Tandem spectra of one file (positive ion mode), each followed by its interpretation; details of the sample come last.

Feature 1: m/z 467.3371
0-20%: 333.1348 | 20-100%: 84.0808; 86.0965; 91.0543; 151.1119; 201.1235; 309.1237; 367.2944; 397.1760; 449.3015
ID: Low-mass fragments fit 151.1119 C10H15O+, 91.0543 C7H7+, 84.0808 C5H10N+. No confident formula. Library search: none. Retention 9.5 min.

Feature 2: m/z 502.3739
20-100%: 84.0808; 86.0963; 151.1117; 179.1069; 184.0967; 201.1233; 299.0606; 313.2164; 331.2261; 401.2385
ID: Low-mass fragments fit 151.1117 C10H15O+, 86.0963 C5H12N+, 84.0808 C5H10N+. No confident formula. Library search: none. Retention 9.5 min.

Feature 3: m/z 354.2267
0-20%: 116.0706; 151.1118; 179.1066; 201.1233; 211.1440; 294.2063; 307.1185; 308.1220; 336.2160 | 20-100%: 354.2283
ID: Precursor loses H2O to 336.2160, C2H4O2 to 294.2063. Low-mass fragments fit 151.1118 C10H15O+, 116.0706 C5H10NO2+. No confident formula. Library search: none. Retention 9.5 min.

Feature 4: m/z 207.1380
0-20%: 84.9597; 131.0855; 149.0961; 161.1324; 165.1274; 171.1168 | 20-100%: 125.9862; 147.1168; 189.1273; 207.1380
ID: Precursor loses H2O to 189.1273, 2 H2O to 171.1168, C2H2O to 165.1274, C2H4O2 to 147.1168. Low-mass fragments fit 149.0961 C10H13O+, 147.1168 C11H15+, 131.0855 C10H11+. No confident formula. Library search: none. Retention 9.5 min.

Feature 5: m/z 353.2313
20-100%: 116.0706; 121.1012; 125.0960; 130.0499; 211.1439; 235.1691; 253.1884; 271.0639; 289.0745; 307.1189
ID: Low-mass fragments fit 130.0499 C5H8NO3+, 121.1012 C9H13+, 116.0706 C5H10NO2+. No confident formula. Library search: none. Retention 9.5 min.

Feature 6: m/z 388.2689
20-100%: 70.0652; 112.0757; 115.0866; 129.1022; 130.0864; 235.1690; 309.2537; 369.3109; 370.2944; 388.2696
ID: Low-mass fragments fit 115.0866 C5H11N2O+, 112.0757 C6H10NO+, 70.0652 C4H8N+. No confident formula. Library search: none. Retention 9.5 min.

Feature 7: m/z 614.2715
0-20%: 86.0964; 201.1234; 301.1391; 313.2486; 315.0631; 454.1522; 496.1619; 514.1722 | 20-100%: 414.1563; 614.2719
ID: Low-mass fragments fit 86.0964 C5H12N+. No confident formula. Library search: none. Retention 9.6 min.

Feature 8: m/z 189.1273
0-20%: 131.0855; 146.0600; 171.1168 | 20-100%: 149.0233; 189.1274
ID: Precursor loses H2O to 171.1168. The ion is C13H17O+. Much of the strong signal is not assigned to this ion. Retention 9.6 min.

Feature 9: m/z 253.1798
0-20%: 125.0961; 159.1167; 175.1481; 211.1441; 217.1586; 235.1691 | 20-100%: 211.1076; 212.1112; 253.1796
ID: Precursor loses H2O to 235.1691. Ion C15H25O3+, likely [M+H]+ of C15H24O3; structure open. Much of the strong signal is not assigned to this ion. Retention 9.6 min.

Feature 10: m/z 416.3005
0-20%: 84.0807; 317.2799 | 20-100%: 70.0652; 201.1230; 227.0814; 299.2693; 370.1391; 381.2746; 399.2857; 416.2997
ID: Low-mass fragments fit 84.0807 C5H10N+, 70.0652 C4H8N+. No confident formula. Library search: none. Retention 9.6 min.

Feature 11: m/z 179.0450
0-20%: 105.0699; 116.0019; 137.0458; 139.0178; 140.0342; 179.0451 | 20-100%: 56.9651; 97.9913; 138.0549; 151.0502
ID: Precursor loses CO to 151.0502. Low-mass fragments fit 137.0458 C5H5N4O+. No confident formula. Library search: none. Retention 9.7 min.

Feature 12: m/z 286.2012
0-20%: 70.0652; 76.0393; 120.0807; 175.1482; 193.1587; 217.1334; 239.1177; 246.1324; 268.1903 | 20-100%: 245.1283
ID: Precursor loses H2O to 268.1903. The ion is C15H28NO4+. This ion alone may not settle the call. Much of the strong signal is not assigned to this ion. Retention 9.7 min.

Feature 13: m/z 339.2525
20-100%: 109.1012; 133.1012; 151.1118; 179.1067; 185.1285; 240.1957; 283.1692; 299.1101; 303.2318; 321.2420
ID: Precursor loses H2O to 321.2420, 2 H2O to 303.2318. Low-mass fragments fit 151.1118 C10H15O+, 133.1012 C10H13+, 109.1012 C8H13+. No confident formula. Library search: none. Retention 9.7 min.

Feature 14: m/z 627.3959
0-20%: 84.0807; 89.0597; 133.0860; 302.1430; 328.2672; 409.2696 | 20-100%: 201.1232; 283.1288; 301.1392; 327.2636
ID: Low-mass fragments fit 89.0597 C4H9O2+, 84.0807 C5H10N+. Candidate ion formulas, none certain: C31H55N4O9+, score 0.85. Top candidate: [M+H]+ of C31H54N4O9. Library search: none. Retention 9.7 min.

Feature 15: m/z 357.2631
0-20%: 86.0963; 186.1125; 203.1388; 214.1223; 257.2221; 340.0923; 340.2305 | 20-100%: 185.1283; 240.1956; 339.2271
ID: Low-mass fragments fit 86.0963 C5H12N+. No confident formula. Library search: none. Retention 9.8 min.

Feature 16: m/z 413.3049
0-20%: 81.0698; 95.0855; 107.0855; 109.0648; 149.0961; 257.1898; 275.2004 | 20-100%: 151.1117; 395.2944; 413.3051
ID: Precursor loses H2O to 395.2944. Low-mass fragments fit 151.1117 C10H15O+, 149.0961 C10H13O+, 81.0698 C6H9+. No confident formula. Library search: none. Retention 9.8 min.

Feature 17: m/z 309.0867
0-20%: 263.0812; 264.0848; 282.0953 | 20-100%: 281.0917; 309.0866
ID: Precursor loses CO to 281.0917, CH2O2 to 263.0812. [M+H]+ of C17H12N2O4, probably Flazin, O=C(O)c1cc2c([nH]c3ccccc32)c(-c2ccc(CO)o2)n1. Retention 9.8 min.
Chance of each structure for C17H12N2O4 [M+H]+: Flazin, O=C(O)c1cc2c([nH]c3ccccc32)c(-c2ccc(CO)o2)n1, p=0.76; something else, p=0.24

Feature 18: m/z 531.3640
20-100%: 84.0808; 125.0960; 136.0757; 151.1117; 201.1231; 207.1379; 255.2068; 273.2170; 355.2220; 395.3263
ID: Ion formula probably C27H51N2O8+. Retention 9.8 min.

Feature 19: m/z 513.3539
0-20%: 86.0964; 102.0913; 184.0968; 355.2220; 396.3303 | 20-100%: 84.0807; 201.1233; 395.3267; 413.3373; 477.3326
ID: Precursor loses 2 H2O to 477.3326. Ion formula probably C27H49N2O7+. Retention 9.8 min.

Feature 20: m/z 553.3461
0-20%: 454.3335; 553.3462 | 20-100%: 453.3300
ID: Ion formula probably C27H50N2NaO8+. This ion alone may not settle the call. Retention 9.8 min.

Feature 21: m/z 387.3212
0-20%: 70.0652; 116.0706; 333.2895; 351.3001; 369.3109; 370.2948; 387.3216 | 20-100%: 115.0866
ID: Precursor loses H2O to 369.3109, 2 H2O to 351.3001. Tentatively 3-hydroxyhexadecanoyl ornithine, CCCCCCCCCCCCCC(O)CC(=O)NC(CCCN)C(=O)O or a related isomer (C21H42N2O4, [M+H]+). Retention 9.8 min.
Chance of each structure for C21H42N2O4 [M+H]+: 3-hydroxyhexadecanoyl ornithine, CCCCCCCCCCCCCC(O)CC(=O)NC(CCCN)C(=O)O, p=0.56; something else, p=0.44

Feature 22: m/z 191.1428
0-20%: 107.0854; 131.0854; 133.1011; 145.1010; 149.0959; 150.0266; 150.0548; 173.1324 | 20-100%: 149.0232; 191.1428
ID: Precursor loses H2O to 173.1324. The ion is C13H19O+. Retention 9.9 min.

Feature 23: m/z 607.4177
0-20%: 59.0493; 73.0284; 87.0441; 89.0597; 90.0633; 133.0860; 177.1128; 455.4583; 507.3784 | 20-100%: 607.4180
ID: Ion formula probably C33H60NaO8+. The call may need more than this one scan. Retention 9.9 min.

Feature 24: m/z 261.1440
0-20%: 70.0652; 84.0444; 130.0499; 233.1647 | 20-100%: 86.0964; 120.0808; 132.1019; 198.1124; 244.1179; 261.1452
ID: Precursor loses NH3 to 244.1179, C5H7NO3 to 132.1019. Tentatively gamma-Glutamylleucine, CC(C)CC(NC(=O)CCC(N)C(=O)O)C(=O)O or a related isomer (C11H20N2O5, [M+H]+). Retention 9.9 min.
Chance of each structure for C11H20N2O5 [M+H]+: gamma-Glutamylleucine, CC(C)CC(NC(=O)CCC(N)C(=O)O)C(=O)O, p=0.24; gamma-Glu-Ile, CCC(C)C(NC(=O)CCC(N)C(=O)O)C(=O)O, p=0.19; 2-[[(4S)-4-amino-4-carboxybutanoyl]amino]hexanoic acid, CCCCC(NC(=O)CCC(N)C(=O)O)C(=O)O, p=0.06; something else, p=0.51

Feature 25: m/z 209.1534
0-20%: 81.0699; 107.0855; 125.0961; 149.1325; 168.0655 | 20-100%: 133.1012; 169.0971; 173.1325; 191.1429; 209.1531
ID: Precursor loses H2O to 191.1429, 2 H2O to 173.1325, C2H4O2 to 149.1325. Low-mass fragments fit 149.1325 C11H17+, 133.1012 C10H13+, 125.0961 C8H13O+. No confident formula. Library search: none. Retention 9.9 min.

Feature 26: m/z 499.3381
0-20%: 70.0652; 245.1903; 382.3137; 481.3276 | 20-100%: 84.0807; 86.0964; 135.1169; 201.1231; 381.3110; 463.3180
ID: Precursor loses H2O to 481.3276, 2 H2O to 463.3180. Ion formula probably C26H47N2O7+. Retention 9.9 min.

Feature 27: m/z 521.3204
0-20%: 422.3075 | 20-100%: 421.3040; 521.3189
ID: Ion formula probably C26H46N2NaO7+. This ion alone may not settle the call. Retention 9.9 min.

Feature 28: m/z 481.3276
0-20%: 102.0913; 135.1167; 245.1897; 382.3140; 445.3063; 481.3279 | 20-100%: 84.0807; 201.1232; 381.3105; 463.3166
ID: Precursor loses H2O to 463.3166, 2 H2O to 445.3063. Ion formula probably C26H45N2O6+. This ion alone may not settle the call. Retention 9.9 min.

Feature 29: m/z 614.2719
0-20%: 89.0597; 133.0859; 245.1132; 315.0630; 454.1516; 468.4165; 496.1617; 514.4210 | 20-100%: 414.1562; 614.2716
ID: Low-mass fragments fit 133.0859 C6H13O3+, 89.0597 C4H9O2+. No confident formula. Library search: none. Retention 9.9 min.

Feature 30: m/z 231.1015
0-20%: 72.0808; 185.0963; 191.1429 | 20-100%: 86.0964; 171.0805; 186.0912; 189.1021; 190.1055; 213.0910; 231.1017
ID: Precursor loses H2O to 213.0910, CH2O2 to 185.0963, C2H4O2 to 171.0805. Low-mass fragments fit 86.0964 C5H12N+, 72.0808 C4H10N+. No confident formula. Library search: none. Retention 9.9 min.

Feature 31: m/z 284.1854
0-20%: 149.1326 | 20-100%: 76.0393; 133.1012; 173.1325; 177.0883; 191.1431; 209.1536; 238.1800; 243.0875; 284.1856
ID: Precursor loses CH2O2 to 238.1800, C2H5NO2 to 209.1536. The ion is C15H26NO4+. Retention 9.9 min.

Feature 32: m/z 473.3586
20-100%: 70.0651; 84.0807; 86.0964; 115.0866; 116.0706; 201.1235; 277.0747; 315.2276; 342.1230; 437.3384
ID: Precursor loses 2 H2O to 437.3384. Ion formula probably C25H49N2O6+. Retention 9.9 min.

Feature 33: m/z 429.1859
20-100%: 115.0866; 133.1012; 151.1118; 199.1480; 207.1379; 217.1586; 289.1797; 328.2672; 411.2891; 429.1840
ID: [M+K]+ of C15H30N6O6, probably Hexa(methoxymethyl)melamine, COCN(COC)c1nc(N(COC)COC)nc(N(COC)COC)n1. This ion alone may not settle the call. Retention 10.0 min.

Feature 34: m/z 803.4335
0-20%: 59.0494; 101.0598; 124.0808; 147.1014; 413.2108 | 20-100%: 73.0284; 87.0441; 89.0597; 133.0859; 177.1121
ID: [2M+Na]+ of C15H30N6O6, probably Hexa(methoxymethyl)melamine, COCN(COC)c1nc(N(COC)COC)nc(N(COC)COC)n1. This ion alone may not settle the call. Retention 10.1 min.

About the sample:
Organism: Micromonospora chokoriensis
Acquired on: Q Exactive
Medium: A1 agar
Method: Q Exactive
Extract: Bligh and Dyer extraction, lower layer, methanol reconstituted
Project: Micromonospora DesFerrioxamines
